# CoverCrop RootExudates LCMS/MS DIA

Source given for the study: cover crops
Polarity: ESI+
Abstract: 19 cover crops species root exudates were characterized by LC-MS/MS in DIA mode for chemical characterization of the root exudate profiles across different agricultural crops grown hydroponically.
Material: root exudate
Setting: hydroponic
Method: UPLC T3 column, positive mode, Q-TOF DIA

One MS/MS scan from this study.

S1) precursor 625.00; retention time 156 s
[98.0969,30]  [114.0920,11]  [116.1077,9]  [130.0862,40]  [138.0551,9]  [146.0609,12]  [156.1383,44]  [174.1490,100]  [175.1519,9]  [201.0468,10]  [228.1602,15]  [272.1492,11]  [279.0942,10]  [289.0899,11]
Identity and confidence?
Reads as inorganic or metal-containing ion. This scan alone may not settle the call.
